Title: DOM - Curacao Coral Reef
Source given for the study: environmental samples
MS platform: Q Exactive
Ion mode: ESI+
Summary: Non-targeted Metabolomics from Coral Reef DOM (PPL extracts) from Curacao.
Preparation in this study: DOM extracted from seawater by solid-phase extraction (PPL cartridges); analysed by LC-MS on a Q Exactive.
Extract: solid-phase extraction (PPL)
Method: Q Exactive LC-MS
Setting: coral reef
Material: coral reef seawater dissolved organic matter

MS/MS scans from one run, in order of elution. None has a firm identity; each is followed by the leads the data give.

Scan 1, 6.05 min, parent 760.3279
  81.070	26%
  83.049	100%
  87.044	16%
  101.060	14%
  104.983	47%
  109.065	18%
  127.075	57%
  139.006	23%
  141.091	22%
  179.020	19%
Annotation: Small ions: 141.091 C8H13O2+, 127.075 C7H11O2+, 109.065 C7H9O+, 101.060 C5H9O2+, 87.044 C4H7O2+, 83.049 C5H7O+, 81.070 C6H9+. No confident formula. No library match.

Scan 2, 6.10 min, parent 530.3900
  81.070	22% <C6H9+>
  83.049	100% <C5H7O+>
  87.044	23% <C4H7O2+>
  101.060	13% <C5H9O2+>
  117.091	11% <C6H13O2+>
  127.075	61% <C7H11O2+>
  129.091	18% <C7H13O2+>
  141.091	33% <C8H13O2+>
  159.102	11% <C8H15O3+>
  485.332	19% <C23H49O10+ (loss of C2H7N)>
Annotation: C25H56NO10+; most likely C25H52O10 as [M+NH4]+. No structure assigned.

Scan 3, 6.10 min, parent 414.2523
  75.027	12% <C3H7S+>
  115.075	11% <C6H11O2+>
  117.091	26% <C6H13O2+>
  129.037	12% <C6H9OS+>
  147.047	94% <C6H11O2S+>
  187.079	18% <C9H15O2S+>
  205.089	100% <C9H17O3S+>
  245.120	13%
  263.131	32%
  379.215	17% <C18H35O6S+ (loss of H2O + NH3)>
Annotation: Best ion formula, uncertain: C18H40NO7S+.
